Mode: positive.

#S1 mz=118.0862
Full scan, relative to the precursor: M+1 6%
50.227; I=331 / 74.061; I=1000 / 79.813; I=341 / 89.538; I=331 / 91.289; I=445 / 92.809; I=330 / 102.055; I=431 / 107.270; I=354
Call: Composition C5H12NO2+; not identified further. Much of the strong signal is not assigned to this ion. Observed at 764 s. CE 35.

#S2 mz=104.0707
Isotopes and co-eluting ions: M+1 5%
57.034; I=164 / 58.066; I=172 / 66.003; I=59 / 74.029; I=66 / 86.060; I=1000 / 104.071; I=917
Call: Tentatively 3-aminoisobutanoic acid, CC(CN)C(=O)O (C4H9NO2, [M+H]+). Observed at 774 s. CE 35.
Peak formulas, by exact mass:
104.071 C4H10NO2+ (precursor)
86.060 C4H8NO+ (loss of H2O)
58.066 C3H8N+ (loss of CH2O2)
57.034 C3H5O+ (loss of CH5NO)
Structure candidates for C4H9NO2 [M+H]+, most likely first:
3-aminoisobutanoic acid, CC(CN)C(=O)O (0.62)
not listed (0.38)

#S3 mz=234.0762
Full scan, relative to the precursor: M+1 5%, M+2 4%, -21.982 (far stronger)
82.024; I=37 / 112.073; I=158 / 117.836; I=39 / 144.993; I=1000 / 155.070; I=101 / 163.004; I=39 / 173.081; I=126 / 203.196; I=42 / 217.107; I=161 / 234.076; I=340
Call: Tentatively C[N+](C)(CCO)CCCS(=O)(=O)[O-] (C7H17NO4S, [M+Na]+). Class: Organic sulfonic acids and derivatives. Observed at 758 s. CE 35.
Peak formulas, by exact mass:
234.076 C7H17NNaO4S+ (precursor)
144.993 C3H6NaO3S+ (loss of C4H11NO)
112.073 C4H11NNaO+
Structure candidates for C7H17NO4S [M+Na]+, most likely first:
C[N+](C)(CCO)CCCS(=O)(=O)[O-] (0.59)
not listed (0.41)

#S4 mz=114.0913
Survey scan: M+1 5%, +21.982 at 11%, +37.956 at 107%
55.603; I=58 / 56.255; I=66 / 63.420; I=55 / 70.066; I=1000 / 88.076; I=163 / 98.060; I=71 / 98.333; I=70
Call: Likely formula C6H11NO ([M+H]+, ion C6H12NO+). Observed at 775 s. CE 35.
Peak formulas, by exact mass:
98.060 C5H8NO+ (loss of CH4)
88.076 C4H10NO+ (loss of C2H2)
70.066 C4H8N+ (loss of C2H4O)
Structure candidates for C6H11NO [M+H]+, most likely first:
2,4,5-trimethyl-2,5-dihydro-1,3-oxazole, CC1=NC(C)OC1C (0.26)
not listed (0.74)

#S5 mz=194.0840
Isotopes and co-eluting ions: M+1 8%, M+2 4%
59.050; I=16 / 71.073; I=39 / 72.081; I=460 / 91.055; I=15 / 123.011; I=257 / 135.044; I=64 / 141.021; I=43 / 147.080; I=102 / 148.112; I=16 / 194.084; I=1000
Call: Best ion formula, uncertain: C7H16NO3S+. Observed at 758 s. CE 35.
Peak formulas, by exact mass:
194.084 C7H16NO3S+ (precursor)
123.011 C3H7O3S+ (loss of C4H9N)
72.081 C4H10N+

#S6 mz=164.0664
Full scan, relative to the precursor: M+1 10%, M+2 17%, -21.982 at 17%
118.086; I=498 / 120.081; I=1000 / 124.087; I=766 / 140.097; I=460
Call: Likely magnesium adduct ion: MgC6H10N3O+. This scan alone may not settle the call. Observed at 771 s. CE 35.

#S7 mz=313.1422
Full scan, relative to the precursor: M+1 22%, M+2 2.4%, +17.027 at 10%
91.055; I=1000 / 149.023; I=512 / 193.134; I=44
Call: Likely Benzyl butyl phthalate, CCCCOC(=O)c1ccccc1C(=O)OCc1ccccc1 or a close isomer (C19H20O4, [M+H]+). Class: Benzene and substituted derivatives. Observed at 768 s. CE 35.
Peak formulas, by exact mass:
149.023 C8H5O3+
91.055 C7H7+
Structure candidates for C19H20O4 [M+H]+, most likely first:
Benzyl butyl phthalate, CCCCOC(=O)c1ccccc1C(=O)OCc1ccccc1 (0.86)
not listed (0.14)

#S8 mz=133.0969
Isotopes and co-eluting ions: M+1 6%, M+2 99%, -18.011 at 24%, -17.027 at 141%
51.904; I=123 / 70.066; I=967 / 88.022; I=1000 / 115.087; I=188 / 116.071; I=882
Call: Likely Ornithine, NCCCC(N)C(=O)O (C5H12N2O2, [M+H]+). Observed at 761 s. CE 35.
Peak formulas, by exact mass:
116.071 C5H10NO2+ (loss of NH3)
115.087 C5H11N2O+ (loss of H2O)
70.066 C4H8N+ (loss of CH5NO2)
Structure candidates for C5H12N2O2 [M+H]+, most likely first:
Ornithine, NCCCC(N)C(=O)O (0.79)
not listed (0.21)

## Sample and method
Sample origin: Mus musculus
MS platform: Thermo Q Exactive Orbitrap
Study design: Atlas of mouse fetal tissue metabolism from mid to late gestation in normal and diabetic (Akita) pregnancy, using 13C-glucose infusion of dams. Fetal brain and heart and maternal serum were compared across embryonic days and maternal genotype.
Time: embryonic day 10
Material: fetal heart
Genotype: Akita diabetic dam
Health: diabetic pregnancy (hyperglycemic)
Treatment: 13C-glucose infusion of dam for 3 hours
Title: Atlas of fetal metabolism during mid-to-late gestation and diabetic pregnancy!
